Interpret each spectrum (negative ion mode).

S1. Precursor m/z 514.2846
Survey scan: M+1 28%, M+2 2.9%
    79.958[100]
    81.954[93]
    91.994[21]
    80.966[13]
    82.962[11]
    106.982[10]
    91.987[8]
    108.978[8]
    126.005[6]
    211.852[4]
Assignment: Likely Taurocholic acid, CC(CCC(=O)NCCS(=O)(=O)O)C1CCC2C3C(O)CC4CC(O)CCC4(C)C3CC(O)C12C or a close isomer (C26H45NO7S, [M-H]-). Likely class: Steroids and steroid derivatives. (p = 0.74). Retention time: 393 s. Energy setting: 53.
Fragment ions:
m/z 126.005 CH4NO6-
m/z 108.978 CHO6-
m/z 106.982 C2H3O3S-
m/z 80.966 HO3S-
Structure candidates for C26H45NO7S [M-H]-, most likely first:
taurohyocholic acid, CC(CCC(=O)NCCS(=O)(=O)O)C1CCC2C3C(O)C(O)C4CC(O)CCC4(C)C3CCC12C (0.07)
Taurocholic acid, CC(CCC(=O)NCCS(=O)(=O)O)C1CCC2C3C(O)CC4CC(O)CCC4(C)C3CC(O)C12C (0.06)
CC(CCC(=O)NCCS(=O)(=O)O)C1CCC2C3(O)CCC4CC(O)CCC4(C)C3CC(O)C12C (0.04)
other (0.83)

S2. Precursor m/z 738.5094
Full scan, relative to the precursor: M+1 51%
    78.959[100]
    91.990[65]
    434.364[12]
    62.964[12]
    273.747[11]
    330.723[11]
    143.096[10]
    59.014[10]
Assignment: Tentative composition C41H73NO8P-. A better scan would help confirm this. (p = 0.81). Retention time: 399 s. Energy setting: 53.
Fragment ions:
m/z 434.364 C27H48NO3-
m/z 78.959 O3P-
m/z 59.014 C2H3O2-

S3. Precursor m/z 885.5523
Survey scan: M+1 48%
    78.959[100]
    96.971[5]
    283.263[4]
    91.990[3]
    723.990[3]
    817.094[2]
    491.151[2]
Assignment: Likely the lipid PI 38:4 (C47H83O13P, [M-H]-). (p = 0.81). Retention time: 400 s. Energy setting: 53.
Fragment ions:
m/z 96.971 H2O4P-
m/z 78.959 O3P-

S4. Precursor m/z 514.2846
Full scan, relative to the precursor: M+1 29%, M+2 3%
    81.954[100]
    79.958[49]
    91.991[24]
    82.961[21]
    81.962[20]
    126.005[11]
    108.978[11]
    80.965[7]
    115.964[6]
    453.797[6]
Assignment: Tentative composition C26H44NO7S-. Much of the strong signal is not assigned to this ion. Retention time: 400 s. Energy setting: 53.

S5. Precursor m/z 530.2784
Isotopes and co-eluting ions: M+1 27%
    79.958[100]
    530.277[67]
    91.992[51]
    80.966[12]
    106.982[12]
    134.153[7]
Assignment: Likely formula C26H45NO8S ([M-H]-, ion C26H44NO8S-). A better scan would help confirm this. (p = 0.77). Retention time: 400 s. Energy setting: 53.
Fragment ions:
m/z 530.277 C26H44NO8S- (precursor)
m/z 80.966 HO3S-

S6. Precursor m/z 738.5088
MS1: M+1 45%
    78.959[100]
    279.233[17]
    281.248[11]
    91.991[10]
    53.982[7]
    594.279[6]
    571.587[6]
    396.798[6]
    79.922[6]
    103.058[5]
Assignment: Tentative composition C41H73NO8P-. A better scan would help confirm this. (p = 0.81). Retention time: 403 s. Energy setting: 53.
Fragment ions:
m/z 279.233 C18H31O2-
m/z 78.959 O3P-

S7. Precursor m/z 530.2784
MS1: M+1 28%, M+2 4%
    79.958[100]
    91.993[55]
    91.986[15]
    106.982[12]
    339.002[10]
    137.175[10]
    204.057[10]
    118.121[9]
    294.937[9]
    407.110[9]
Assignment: Likely formula C26H45NO8S ([M-H]-, ion C26H44NO8S-). A better scan would help confirm this. (p = 0.77). Retention time: 406 s. Energy setting: 53.

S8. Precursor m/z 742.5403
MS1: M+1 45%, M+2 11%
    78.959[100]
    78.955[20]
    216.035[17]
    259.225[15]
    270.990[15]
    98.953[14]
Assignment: Tentative composition C41H77NO8P-. A better scan would help confirm this. (p = 0.81). Retention time: 406 s. Energy setting: 53.
Fragment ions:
m/z 78.959 O3P-

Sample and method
Organism: Mus musculus
Mass spectrometer: Thermo Q Exactive Orbitrap
Preparation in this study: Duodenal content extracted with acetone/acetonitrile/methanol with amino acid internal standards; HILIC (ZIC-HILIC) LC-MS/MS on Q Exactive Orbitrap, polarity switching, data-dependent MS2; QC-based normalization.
Treatment: intracerebroventricular leptin
Time: 4 h after injection
Dose: 3 µg per mouse
Material: duodenum intestinal content
Run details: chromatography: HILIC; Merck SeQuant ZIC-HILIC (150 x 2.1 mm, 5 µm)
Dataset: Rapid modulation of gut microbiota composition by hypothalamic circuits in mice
